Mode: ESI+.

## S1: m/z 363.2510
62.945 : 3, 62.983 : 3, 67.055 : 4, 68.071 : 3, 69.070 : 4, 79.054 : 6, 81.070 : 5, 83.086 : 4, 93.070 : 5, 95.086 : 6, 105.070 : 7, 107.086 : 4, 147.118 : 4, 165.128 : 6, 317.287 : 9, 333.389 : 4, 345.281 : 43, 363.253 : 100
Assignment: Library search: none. Formula: undetermined. Low-mass fragments fit 165.128 C11H17O+, 147.118 C11H15+, 107.086 C8H11+, 105.070 C8H9+, 95.086 C7H11+, 93.070 C7H9+, 83.086 C6H11+, 81.070 C6H9+, 79.054 C6H7+, 69.070 C5H9+, 67.055 C5H7+. Eluted at 564 s.

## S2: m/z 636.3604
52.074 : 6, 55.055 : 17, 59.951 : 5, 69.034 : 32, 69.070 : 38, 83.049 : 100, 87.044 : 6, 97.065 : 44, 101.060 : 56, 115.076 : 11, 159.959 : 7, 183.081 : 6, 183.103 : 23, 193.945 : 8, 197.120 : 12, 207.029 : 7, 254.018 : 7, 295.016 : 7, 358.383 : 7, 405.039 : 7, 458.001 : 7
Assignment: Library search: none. Candidate ion formulas, none certain: C30H54NO13+, score 0.43. Low-mass fragments fit 115.076 C6H11O2+, 87.044 C4H7O2+, 69.070 C5H9+, 69.034 C4H5O+, 55.055 C4H7+. Eluted at 555 s.

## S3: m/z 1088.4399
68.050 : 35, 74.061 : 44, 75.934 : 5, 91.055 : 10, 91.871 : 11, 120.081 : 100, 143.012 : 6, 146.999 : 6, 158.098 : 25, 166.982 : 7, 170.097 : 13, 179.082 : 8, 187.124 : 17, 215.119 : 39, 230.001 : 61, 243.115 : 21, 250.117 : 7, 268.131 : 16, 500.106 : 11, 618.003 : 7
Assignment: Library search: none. Formula: undetermined. Low-mass fragments fit 170.097 C12H12N+, 120.081 C8H10N+, 91.055 C7H7+, 74.061 C3H8NO+, 68.050 C4H6N+. Eluted at 305 s.

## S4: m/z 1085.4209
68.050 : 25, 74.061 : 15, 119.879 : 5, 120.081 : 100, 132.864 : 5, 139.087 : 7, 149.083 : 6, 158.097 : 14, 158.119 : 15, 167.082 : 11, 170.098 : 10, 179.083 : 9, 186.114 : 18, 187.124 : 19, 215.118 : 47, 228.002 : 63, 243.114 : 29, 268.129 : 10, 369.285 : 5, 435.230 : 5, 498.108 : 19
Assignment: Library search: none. Formula: undetermined. Low-mass fragments fit 170.098 C12H12N+, 158.119 C8H16NO2+, 158.097 C11H12N+, 120.081 C8H10N+, 74.061 C3H8NO+, 68.050 C4H6N+. Eluted at 302 s.

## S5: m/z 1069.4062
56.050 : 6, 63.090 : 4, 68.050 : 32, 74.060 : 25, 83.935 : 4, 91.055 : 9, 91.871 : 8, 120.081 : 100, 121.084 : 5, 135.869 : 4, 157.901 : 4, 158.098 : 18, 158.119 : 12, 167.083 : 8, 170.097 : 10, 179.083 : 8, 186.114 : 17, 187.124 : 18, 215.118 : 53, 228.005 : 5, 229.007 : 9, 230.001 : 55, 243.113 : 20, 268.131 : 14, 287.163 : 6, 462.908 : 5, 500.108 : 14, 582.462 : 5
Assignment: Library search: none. Formula: undetermined. Low-mass fragments fit 170.097 C12H12N+, 158.119 C8H16NO2+, 158.098 C11H12N+, 120.081 C8H10N+, 91.055 C7H7+, 74.060 C3H8NO+, 68.050 C4H6N+, 56.050 C3H6N+. Eluted at 306 s.

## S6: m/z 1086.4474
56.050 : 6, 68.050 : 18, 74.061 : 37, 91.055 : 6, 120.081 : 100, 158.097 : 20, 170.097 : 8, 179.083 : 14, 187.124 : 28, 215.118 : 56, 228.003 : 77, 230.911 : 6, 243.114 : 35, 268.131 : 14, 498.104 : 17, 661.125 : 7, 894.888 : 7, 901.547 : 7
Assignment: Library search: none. Formula: undetermined. Low-mass fragments fit 170.097 C12H12N+, 158.097 C11H12N+, 120.081 C8H10N+, 91.055 C7H7+, 74.061 C3H8NO+, 68.050 C4H6N+, 56.050 C3H6N+. Eluted at 305 s.

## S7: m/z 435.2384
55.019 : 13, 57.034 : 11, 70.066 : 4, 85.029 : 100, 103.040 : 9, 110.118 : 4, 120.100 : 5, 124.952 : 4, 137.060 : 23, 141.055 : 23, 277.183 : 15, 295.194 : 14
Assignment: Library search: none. Candidate ion formulas, none certain: C25H31N4O3+, score 0.09. Low-mass fragments fit 103.040 C4H7O3+, 85.029 C4H5O2+, 57.034 C3H5O+, 55.019 C3H3O+. Eluted at 545 s.

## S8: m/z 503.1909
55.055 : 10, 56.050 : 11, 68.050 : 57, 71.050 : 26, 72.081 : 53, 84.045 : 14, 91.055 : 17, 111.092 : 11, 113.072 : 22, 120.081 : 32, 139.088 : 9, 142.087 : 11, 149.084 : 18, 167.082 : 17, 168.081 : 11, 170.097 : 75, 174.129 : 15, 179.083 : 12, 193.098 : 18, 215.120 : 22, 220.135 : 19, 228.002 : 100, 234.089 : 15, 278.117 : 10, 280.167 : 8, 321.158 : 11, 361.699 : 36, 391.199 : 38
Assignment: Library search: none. Formula: undetermined. Low-mass fragments fit 174.129 C12H16N+, 170.097 C12H12N+, 142.087 C7H12NO2+, 139.088 C7H11N2O+, 120.081 C8H10N+, 113.072 C5H9N2O+, 111.092 C6H11N2+, 91.055 C7H7+, 84.045 C4H6NO+, 72.081 C4H10N+, 71.050 C4H7O+, 68.050 C4H6N+, 56.050 C3H6N+, 55.055 C4H7+. Eluted at 307 s.

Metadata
Organism or sample type: Cyanobacteria
MS platform: Q Exactive
Method: Q Exactive positive, data-dependent top 4
Study: Cyanobacteria 2286 metabolomics on Q Exactive
